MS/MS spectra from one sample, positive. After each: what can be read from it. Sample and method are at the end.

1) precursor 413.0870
124.052, int 28.8 "C7H8O2+•"
140.047, int 18.2 "C7H8O3+•"
221.047, int 24.3
229.044, int 39.4
245.045, int 49.8 "C13H9O5+"
259.060, int 48.6 "C14H11O5+"
275.055, int 55.4 "C14H11O6+"
323.091, int 42.8 "C19H15O5+"
349.071, int 27.0 "C20H13O6+"
351.086, int 100.0 "C20H15O6+"
367.081, int 45.4 "C20H15O7+"
395.076, int 83.6 "C21H15O8+"
397.092, int 21.5
413.087, int 33.7 "precursor"
-> Composition C21H17O9+; not identified further. This scan alone may not settle the call. Estimated probability 0.95. Observed at 1964 s.

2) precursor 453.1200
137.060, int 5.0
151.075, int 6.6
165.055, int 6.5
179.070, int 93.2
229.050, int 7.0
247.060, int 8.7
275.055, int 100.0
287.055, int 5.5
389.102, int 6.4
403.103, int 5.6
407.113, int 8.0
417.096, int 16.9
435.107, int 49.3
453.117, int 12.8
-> Likely calcium adduct ion: CaC17H30O9Cl+. Estimated probability 0.51. Observed at 1966 s.

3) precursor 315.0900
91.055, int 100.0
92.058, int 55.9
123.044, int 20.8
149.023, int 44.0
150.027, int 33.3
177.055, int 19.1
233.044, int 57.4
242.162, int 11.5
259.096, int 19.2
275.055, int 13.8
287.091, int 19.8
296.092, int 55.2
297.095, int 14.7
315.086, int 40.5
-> Small ions: 123.044 C7H7O2+, 91.055 C7H7+. Possible markers: 91.055 (benzyl or tropylium). Observed at 1966 s.

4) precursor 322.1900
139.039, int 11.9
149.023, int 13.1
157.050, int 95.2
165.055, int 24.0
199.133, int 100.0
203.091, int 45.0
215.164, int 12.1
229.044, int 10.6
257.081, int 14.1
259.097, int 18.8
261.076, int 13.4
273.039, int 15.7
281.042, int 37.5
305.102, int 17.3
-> No annotation. Observed at 1967 s.

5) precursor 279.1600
57.071, int 10.4 "C4H9+"
97.065, int 5.0 "C6H9O+"
123.044, int 11.1 "C7H7O2+"
139.039, int 12.0 "C7H7O3+"
141.055, int 30.4 "C7H9O3+"
149.023, int 100.0 "C8H5O3+"
243.065, int 7.8
261.076, int 4.7
-> Likely Dibutyl phthalate, CCCCOC(=O)c1ccccc1C(=O)OCCCC or a close isomer (C16H22O4, [M+H]+). Class: Benzene and substituted derivatives. Estimated probability 0.88. Observed at 1969 s.
Ranked candidates for C16H22O4 [M+H]+: Dibutyl phthalate, CCCCOC(=O)c1ccccc1C(=O)OCCCC 88%; Diisobutyl phthalate, CC(C)COC(=O)c1ccccc1C(=O)OCC(C)C 5%; other 7%

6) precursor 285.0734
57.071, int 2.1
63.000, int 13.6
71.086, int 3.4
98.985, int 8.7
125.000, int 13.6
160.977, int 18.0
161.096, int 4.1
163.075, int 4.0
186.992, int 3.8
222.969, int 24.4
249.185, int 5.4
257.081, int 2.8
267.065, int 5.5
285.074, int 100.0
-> Best ion formula, uncertain: C14H14NaO5+. Another ion of the same compound would help confirm this. Observed at 1976 s.

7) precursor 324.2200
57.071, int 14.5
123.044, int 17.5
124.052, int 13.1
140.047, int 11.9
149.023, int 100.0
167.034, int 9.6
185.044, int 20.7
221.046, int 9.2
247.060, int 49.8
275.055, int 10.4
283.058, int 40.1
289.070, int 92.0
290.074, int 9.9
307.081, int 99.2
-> Small ions: 123.044 C7H7O2+, 57.071 C4H9+. Observed at 1976 s.

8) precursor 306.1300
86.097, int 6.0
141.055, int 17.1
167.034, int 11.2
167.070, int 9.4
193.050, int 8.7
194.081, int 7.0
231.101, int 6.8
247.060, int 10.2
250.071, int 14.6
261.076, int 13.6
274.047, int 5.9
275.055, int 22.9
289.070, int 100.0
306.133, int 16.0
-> Small ions: 86.097 C5H12N+. Observed at 1979 s.

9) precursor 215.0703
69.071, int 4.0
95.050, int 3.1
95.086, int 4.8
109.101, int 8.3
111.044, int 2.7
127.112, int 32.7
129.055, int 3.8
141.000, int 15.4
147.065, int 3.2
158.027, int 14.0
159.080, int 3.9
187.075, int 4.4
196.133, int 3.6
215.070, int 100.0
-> Best ion formula, uncertain: C13H11O3+. This spectrum alone may not be enough to confirm it. Observed at 1981 s.

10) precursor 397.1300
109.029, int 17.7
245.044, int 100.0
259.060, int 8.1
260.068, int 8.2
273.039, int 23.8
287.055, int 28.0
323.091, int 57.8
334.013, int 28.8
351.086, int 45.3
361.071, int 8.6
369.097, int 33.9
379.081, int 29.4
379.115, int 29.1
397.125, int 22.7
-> Small ions: 109.029 C6H5O2+. Candidate ion formulas, none certain: C22H21O7+, score 0.20. Observed at 1982 s.

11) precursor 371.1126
91.058, int 53.8
111.044, int 24.5 "C6H7O2+"
129.055, int 64.0 "C6H9O3+"
147.065, int 86.9 "C6H11O4+"
205.086, int 49.3 "C12H13O3+"
215.070, int 25.5 "C13H11O3+"
233.081, int 100.0 "C13H13O4+"
243.065, int 58.5 "C14H11O4+"
285.010, int 39.7
325.107, int 31.7 "C19H17O5+"
346.985, int 41.0
353.102, int 25.6 "C20H17O6+"
355.070, int 33.8
371.112, int 56.9 "precursor"
-> C20H19O7+; most likely C20H18O7 as [M+H]+. No structure assigned. Estimated probability 0.85. Observed at 1983 s.

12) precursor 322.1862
123.044, int 14.5 "C7H7O2+"
124.052, int 9.9
139.039, int 10.8 "C7H7O3+"
149.023, int 15.1 "C8H5O3+"
157.050, int 100.0 "C7H9O4+"
165.055, int 16.0 "C9H9O3+"
189.052, int 11.3
199.133, int 54.5 "C11H19O3+"
203.091, int 50.2 "C9H15O5+"
215.164, int 48.7 "C12H23O3+"
229.044, int 18.8
257.081, int 11.5
261.076, int 14.7
281.042, int 87.7
-> C14H28NO7+; most likely C14H24O7 as [M+NH4]+. No structure assigned. Estimated probability 0.77. Observed at 1985 s.

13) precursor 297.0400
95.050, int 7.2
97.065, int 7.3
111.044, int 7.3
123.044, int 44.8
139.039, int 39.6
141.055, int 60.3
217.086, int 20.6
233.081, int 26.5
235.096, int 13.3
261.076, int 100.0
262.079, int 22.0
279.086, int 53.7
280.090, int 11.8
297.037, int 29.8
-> Small ions: 111.044 C6H7O2+, 95.050 C6H7O+. Observed at 1987 s.

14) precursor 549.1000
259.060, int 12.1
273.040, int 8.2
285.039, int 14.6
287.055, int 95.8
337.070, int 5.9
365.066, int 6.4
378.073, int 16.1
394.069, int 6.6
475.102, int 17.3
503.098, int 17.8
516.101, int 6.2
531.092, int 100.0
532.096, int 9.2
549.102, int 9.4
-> Neutral losses: H2O to 531.092, CH2O2 to 503.098, C2H2O3 to 475.102. Candidate ion formulas, none certain: C26H22NaO12+, score 0.81; C24H25N2O9S2+, score 0.12. The first would be C26H22O12 as [M+Na]+. Assuming C26H22NaO12+: peaks explained: 531.092 C26H20NaO11+, 503.098 C25H20NaO10+, 287.055 C15H11O6+, 285.039 C15H9O6+, 273.040 C14H9O6+, 259.060 C14H11O5+. Observed at 1994 s.

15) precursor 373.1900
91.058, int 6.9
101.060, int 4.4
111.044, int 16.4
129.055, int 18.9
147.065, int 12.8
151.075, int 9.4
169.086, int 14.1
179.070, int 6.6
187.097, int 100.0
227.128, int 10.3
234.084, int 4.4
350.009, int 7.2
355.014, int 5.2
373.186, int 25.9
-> Possibly a dimer of the ion at 187.097. Small ions: 129.055 C6H9O3+, 111.044 C6H7O2+. Candidate ion formulas, none certain: C16H29N4O4S+, score 0.08. Observed at 1995 s.

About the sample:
Species: Aspergillus nidulans
Acquired on: Q Exactive
Preparation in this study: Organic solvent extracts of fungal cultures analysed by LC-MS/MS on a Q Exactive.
Run details: extract: organic solvent extract; genotype: rpdA knockdown; strain: FGSC A4
Study: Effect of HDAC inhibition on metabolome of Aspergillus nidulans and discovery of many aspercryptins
